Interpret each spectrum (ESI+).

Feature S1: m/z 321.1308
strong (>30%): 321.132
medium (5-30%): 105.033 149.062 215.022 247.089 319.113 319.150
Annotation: Ion C15H22NaO6+, likely [M+Na]+ of C15H22O6; structure open. tR 4.1 min.

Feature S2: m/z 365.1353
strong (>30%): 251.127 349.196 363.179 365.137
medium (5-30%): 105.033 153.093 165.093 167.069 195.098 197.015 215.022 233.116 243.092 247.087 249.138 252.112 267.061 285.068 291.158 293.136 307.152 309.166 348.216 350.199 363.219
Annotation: Ion formula probably C20H22NaO5+. This scan alone may not settle the call. tR 3.8 min.

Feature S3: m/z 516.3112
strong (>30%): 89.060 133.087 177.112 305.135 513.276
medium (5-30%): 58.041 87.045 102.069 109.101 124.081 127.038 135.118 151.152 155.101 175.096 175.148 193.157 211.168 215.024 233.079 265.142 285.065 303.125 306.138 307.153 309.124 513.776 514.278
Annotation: Ion formula probably C26H46NO9+. This scan alone may not settle the call. Confidence 0.69. tR 3.9 min.
Fragment ions: 87.045 C4H7O2+; 89.060 C4H9O2+; 109.101 C8H13+; 127.038 C6H7O3+; 133.087 C6H13O3+; 135.118 C10H15+; 175.096 C8H15O4+; 175.148 C13H19+; 177.112 C8H17O4+; 193.157 C13H21O+; 211.168 C13H23O2+; 233.079 C13H13O4+; 265.142 C15H21O4+

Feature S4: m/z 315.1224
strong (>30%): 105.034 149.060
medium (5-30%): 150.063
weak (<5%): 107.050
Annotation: [M+H]+ of C18H18O5; best candidate, uncertain: Diethylene glycol dibenzoate, O=C(OCCOCCOC(=O)c1ccccc1)c1ccccc1. Confidence 0.56. tR 4.1 min.
Fragment ions: 105.034 C7H5O+; 107.050 C7H7O+; 149.060 C9H9O2+
Structure candidates for C18H18O5 [M+H]+, most likely first: Diethylene glycol dibenzoate, O=C(OCCOCCOC(=O)c1ccccc1)c1ccccc1, p=56%; something else, p=44%

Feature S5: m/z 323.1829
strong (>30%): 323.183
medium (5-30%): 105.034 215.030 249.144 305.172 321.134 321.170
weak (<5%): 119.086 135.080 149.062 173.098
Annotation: Ion C16H28NaO5+, likely [M+Na]+ of C16H28O5; structure open. This scan alone may not settle the call. Confidence 0.90. tR 4.1 min.
Fragment ions: 105.034 C7H5O+; 119.086 C9H11+; 135.080 C9H11O+; 173.098 C12H13O+; 249.144 C13H22NaO3+; 305.172 C16H26NaO4+; 323.183 precursor

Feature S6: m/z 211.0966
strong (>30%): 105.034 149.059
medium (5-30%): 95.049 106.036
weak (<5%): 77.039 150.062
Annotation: Likely 2-(2-Hydroxyethoxy)ethyl benzoate, O=C(OCCOCCO)c1ccccc1 (C11H14O4, [M+H]+). Class: Benzene and substituted derivatives. Confidence 0.75. tR 4.0 min.
Fragment ions: 77.039 C6H5+ phenyl; 95.049 C6H7O+; 105.034 C7H5O+ benzoyl; 149.059 C9H9O2+ (piece *CCOC(=O)c1ccccc1)
Structure candidates for C11H14O4 [M+H]+, most likely first: 2-(2-Hydroxyethoxy)ethyl benzoate, O=C(OCCOCCO)c1ccccc1, p=75%; something else, p=25%

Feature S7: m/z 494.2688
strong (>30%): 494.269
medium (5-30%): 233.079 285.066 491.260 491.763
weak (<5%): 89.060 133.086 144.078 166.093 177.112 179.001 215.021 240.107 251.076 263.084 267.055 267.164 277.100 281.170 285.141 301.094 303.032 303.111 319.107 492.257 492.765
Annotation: Ion formula probably C24H41NNaO8+. Another ion of the same compound would help confirm this. tR 3.9 min.

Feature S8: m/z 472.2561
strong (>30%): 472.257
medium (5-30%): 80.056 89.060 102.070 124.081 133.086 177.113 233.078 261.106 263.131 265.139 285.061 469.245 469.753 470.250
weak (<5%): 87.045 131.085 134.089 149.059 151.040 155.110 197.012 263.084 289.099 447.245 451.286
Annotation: Low-mass fragments fit 89.060 C4H9O2+, 87.045 C4H7O2+. Possible markers: 89.060 (polyethylene glycol unit). Formula: undetermined. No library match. tR 3.8 min.

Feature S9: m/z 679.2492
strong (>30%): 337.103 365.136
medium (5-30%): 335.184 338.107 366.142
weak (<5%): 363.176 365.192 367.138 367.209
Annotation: Tentative formulas, best first: C29H43O18+ 0.17. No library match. tR 4.3 min.

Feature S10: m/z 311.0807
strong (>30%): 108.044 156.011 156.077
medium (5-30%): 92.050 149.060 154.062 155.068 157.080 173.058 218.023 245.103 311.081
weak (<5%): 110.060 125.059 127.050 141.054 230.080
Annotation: Likely Sulfadimethoxine, COc1cc(NS(=O)(=O)c2ccc(N)cc2)nc(OC)n1 (C12H14N4O4S, [M+H]+). Class: Benzene and substituted derivatives. Confidence 0.79. tR 3.9 min.
Fragment ions: 92.050 C6H6N+ (piece *c1ccc(N)cc1); 108.044 C6H6NO+; 149.060 C9H9O2+; 154.062 C6H8N3O2+ (piece *Nc1cc(OC)nc(OC)n1); 156.011 C6H6NO2S+ (piece *S(=O)(=O)c1ccc(N)cc1); 156.077 C6H10N3O2+ (piece *Nc1cc(OC)nc(OC)n1); 218.023 C6H8N3O4S+ (piece *S(=O)(=O)Nc1cc(OC)nc(OC)n1); 245.103 C12H13N4O2+; 311.081 precursor
Structure candidates for C12H14N4O4S [M+H]+, most likely first: Sulfadimethoxine, COc1cc(NS(=O)(=O)c2ccc(N)cc2)nc(OC)n1, p=79%; sulphamoprine, COc1cc(OC)nc(NS(=O)(=O)c2ccc(N)cc2)n1, p=9%; Sulfadoxine, COc1ncnc(NS(=O)(=O)c2ccc(N)cc2)c1OC, p=5%; something else, p=7%

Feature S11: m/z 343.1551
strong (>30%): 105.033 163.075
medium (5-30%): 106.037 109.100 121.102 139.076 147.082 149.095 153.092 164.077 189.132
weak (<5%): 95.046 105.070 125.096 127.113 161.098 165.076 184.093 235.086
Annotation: [M+H]+ of C20H22O5; best candidate, uncertain: Di(propylene glycol) dibenzoate, CC(COCC(C)OC(=O)c1ccccc1)OC(=O)c1ccccc1. Confidence 0.59. tR 4.2 min.
Fragment ions: 105.033 C7H5O+; 105.070 C8H9+; 109.100 C8H13+; 121.102 C9H13+; 127.113 C8H15O+; 139.076 C8H11O2+; 147.082 C10H11O+; 149.095 C10H13O+; 153.092 C9H13O2+; 161.098 C11H13O+; 163.075 C10H11O2+; 165.076 C6H13O5+
Structure candidates for C20H22O5 [M+H]+, most likely first: Di(propylene glycol) dibenzoate, CC(COCC(C)OC(=O)c1ccccc1)OC(=O)c1ccccc1, p=59%; 2-(2-benzoyloxypropoxy)propyl benzoate, CC(COC(=O)c1ccccc1)OCC(C)OC(=O)c1ccccc1, p=11%; 3-(3-benzoyloxypropoxy)propyl benzoate, O=C(OCCCOCCCOC(=O)c1ccccc1)c1ccccc1, p=10%; 2-(1-benzoyloxypropan-2-yloxy)propyl benzoate, CC(COC(=O)c1ccccc1)OC(C)COC(=O)c1ccccc1, p=9%; something else, p=11%

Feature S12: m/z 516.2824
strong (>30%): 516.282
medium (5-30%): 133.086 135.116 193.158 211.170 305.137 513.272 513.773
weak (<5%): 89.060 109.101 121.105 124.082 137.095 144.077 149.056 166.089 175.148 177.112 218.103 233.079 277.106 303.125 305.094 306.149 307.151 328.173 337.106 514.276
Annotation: Low-mass fragments fit 89.060 C4H9O2+. Possible markers: 89.060 (polyethylene glycol unit). Formula: undetermined. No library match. tR 3.9 min.

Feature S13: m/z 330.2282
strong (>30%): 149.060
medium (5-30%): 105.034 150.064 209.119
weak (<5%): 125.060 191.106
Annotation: Ion C17H32NO5+, likely [M+NH4]+ of C17H28O5; structure open. This scan alone may not settle the call. Confidence 0.76. tR 4.3 min.
Fragment ions: 105.034 C7H5O+; 125.060 C7H9O2+; 149.060 C9H9O2+

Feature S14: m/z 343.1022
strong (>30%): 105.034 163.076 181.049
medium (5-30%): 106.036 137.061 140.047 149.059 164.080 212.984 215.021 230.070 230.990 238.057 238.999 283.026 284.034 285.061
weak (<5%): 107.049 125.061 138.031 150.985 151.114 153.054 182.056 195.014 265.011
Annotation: [M+H-H2O]+ of C15H20O10; a weak lead is COc1cc(C(=O)OCC2OC(O)C(O)C(O)C2O)cc(OC)c1O or something close to it. This scan alone may not settle the call. Confidence 0.50. tR 3.7 min.
Fragment ions: 105.034 C7H5O+; 137.061 C8H9O2+; 149.059 C9H9O2+; 153.054 C8H9O3+; 163.076 C10H11O2+; 181.049 C9H9O4+; 195.014 C5H7O8+; 215.021 C8H7O7+; 285.061 C12H13O8+
Structure candidates, most likely first: COc1cc(C(=O)OCC2OC(O)C(O)C(O)C2O)cc(OC)c1O as [M+H-H2O]+, p=50%; Benzoic acid + 1O, 2MeO, O-Hex, COc1cc(C(=O)OC2OC(CO)C(O)C(O)C2O)cc(OC)c1O as [M+H-H2O]+, p=8%; COc1cc2cc(OC)c1OC1OC(COC2=O)C(O)C(O)C1O as [M+H]+, p=3%; something else, p=39%

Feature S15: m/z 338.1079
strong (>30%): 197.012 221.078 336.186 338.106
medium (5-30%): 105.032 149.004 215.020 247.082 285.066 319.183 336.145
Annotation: Ion formula probably C18H18NaO5+. What was isolated is the M+1 isotope of that ion. tR 3.8 min.

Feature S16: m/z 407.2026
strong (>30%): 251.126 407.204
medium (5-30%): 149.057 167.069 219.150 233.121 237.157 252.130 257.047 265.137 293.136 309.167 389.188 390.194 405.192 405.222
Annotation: Ion formula probably C22H31O7+. This scan alone may not settle the call. tR 4.2 min.

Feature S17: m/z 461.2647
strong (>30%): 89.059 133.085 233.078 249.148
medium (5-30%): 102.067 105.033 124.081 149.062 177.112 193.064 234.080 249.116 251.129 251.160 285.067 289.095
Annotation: Low-mass fragments fit 89.059 C4H9O2+. Possible markers: 89.059 (polyethylene glycol unit). Tentative formulas, best first: C25H37N2O6+ 0.16. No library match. tR 3.8 min.

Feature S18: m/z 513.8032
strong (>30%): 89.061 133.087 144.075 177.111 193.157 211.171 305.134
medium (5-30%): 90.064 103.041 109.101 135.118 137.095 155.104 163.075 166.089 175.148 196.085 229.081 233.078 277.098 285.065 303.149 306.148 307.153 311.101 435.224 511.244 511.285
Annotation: Low-mass fragments fit 144.075 C5H10N3O2+, 135.118 C10H15+, 89.061 C4H9O2+. Possible markers: 89.061 (polyethylene glycol unit). Formula: undetermined. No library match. tR 3.9 min.

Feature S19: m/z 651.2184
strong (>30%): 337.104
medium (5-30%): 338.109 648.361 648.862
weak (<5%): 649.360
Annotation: Ion formula probably C36H36NaO10+. Confidence 0.87. tR 4.1 min.

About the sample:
Organism or sample type: Homo sapiens
Acquired on: maXis
Preparation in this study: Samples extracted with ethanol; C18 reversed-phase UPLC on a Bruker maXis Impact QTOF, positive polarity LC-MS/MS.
Method: C18 RP-UPLC maXis Impact positive mode
Clinical group: healthy late preterm infant
Material: skin swab
Keywords: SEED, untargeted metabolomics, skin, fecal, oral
